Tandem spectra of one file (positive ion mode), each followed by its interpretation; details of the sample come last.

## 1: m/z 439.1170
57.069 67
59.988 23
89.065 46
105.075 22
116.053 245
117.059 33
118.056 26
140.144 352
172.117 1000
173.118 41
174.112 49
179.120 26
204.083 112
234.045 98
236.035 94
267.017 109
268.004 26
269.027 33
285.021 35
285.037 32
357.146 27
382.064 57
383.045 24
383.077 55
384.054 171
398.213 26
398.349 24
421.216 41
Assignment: Ranked ion formulas (unconfirmed): C19H23N2O8S+ 0.10. tR 7.2 min.

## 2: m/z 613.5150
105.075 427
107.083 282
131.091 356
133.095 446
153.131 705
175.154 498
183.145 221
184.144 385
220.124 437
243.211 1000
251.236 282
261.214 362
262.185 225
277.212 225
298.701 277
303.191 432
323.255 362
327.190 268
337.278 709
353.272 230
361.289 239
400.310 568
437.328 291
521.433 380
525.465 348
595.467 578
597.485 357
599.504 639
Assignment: No confident match or formula. tR 7.2 min.

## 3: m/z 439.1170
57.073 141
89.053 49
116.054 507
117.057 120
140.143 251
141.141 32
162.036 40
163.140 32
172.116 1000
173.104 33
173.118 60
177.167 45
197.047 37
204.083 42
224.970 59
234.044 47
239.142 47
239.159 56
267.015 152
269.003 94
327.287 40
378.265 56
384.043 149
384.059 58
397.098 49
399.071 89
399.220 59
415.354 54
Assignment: Ranked ion formulas (unconfirmed): C19H23N2O8S+ 0.08. tR 7.2 min.

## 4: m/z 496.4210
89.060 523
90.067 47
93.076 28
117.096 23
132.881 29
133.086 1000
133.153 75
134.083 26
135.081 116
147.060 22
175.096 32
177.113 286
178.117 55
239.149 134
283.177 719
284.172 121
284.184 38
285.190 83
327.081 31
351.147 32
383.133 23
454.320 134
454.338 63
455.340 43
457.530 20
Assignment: Ion C26H58NO7+, likely [M+NH4]+ of C26H54O7; structure open. Confidence 0.87. tR 7.1 min.
Fragment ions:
135.081 = C9H11O+
239.149 = C10H23O6+
283.177 = C12H27O7+
284.172 = C11H26NO7+
Chance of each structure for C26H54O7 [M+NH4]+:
3,6,9,12,15,18-Hexaoxadotriacontan-1-ol, CCCCCCCCCCCCCCOCCOCCOCCOCCOCCOCCO 30%
CCCCCCCCCCCCC(C)OCCOCCOCCOCCOCCOCCO (in silico) 7%
not listed 63%

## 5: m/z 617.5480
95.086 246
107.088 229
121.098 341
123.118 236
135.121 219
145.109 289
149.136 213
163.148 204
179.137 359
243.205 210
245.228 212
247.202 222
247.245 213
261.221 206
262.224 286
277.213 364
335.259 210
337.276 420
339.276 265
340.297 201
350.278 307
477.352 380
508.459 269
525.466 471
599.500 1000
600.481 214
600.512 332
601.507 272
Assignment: No confident match or formula. tR 7.1 min.

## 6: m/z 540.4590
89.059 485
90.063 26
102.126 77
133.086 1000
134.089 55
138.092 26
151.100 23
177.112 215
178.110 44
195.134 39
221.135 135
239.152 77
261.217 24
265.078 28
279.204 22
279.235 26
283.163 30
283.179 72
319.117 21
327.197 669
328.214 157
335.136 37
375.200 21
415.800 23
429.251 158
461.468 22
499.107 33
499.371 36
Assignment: No confident match or formula. tR 7.1 min.

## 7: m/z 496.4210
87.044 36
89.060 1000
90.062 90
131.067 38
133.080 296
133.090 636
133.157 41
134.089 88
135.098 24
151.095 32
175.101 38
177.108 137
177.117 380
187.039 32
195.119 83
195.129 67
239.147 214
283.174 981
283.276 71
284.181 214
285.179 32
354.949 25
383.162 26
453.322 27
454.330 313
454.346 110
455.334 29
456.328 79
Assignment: Tentative composition C26H58NO7+. This scan alone may not settle the call. tR 7.1 min.

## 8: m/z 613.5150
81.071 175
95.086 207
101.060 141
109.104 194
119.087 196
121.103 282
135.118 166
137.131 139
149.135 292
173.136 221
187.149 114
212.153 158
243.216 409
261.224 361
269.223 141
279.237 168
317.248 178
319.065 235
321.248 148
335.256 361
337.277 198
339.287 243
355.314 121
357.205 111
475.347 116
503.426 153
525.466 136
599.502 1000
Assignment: Unknown. tR 7.2 min.

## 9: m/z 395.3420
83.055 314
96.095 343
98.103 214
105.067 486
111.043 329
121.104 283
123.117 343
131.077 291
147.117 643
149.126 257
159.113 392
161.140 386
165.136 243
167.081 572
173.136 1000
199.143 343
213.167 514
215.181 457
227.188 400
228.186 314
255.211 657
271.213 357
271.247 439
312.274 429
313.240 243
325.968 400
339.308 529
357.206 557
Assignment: Unknown. tR 7.3 min.

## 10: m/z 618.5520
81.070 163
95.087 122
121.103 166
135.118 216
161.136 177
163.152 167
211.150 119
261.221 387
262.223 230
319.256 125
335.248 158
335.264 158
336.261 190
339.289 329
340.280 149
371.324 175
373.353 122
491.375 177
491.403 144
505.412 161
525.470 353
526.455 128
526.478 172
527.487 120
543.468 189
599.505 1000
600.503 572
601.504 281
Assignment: Neutral losses: C3H9NO2 to 527.487. tR 7.2 min.

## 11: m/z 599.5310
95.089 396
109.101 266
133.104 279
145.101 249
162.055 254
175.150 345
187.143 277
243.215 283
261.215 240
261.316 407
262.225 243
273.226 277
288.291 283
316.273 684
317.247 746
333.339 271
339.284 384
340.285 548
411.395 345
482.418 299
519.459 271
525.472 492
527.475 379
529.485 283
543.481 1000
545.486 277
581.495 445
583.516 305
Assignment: Not annotated. tR 7.2 min.

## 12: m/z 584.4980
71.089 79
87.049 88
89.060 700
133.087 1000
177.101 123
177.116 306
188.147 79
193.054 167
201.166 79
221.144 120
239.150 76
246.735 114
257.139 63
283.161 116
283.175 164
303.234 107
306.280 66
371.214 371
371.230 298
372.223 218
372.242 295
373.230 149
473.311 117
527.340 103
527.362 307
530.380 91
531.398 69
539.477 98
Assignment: Unknown. tR 7.1 min.

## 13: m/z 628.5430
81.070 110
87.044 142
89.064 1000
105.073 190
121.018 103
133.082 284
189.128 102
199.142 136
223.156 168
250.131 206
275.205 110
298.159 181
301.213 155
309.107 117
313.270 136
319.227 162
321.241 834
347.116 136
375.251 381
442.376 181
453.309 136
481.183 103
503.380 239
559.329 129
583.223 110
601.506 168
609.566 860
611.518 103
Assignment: Neutral losses: NH3 to 611.518. tR 7.1 min.

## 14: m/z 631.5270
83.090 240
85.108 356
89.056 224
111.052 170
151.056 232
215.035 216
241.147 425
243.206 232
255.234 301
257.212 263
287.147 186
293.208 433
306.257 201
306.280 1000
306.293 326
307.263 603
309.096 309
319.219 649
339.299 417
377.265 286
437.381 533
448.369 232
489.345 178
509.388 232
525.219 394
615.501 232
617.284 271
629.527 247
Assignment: Ranked ion formulas (unconfirmed): C35H71N2O7+ 0.14. tR 7.3 min.

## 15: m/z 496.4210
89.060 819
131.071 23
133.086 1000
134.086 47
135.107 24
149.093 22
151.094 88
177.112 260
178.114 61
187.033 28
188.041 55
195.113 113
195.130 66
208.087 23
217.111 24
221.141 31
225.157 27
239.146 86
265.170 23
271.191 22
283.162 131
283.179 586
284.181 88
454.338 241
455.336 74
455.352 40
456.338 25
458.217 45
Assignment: Unknown. tR 7.1 min.

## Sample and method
MS platform: Xevo TQ MS
Sample metadata: run type: blank
Data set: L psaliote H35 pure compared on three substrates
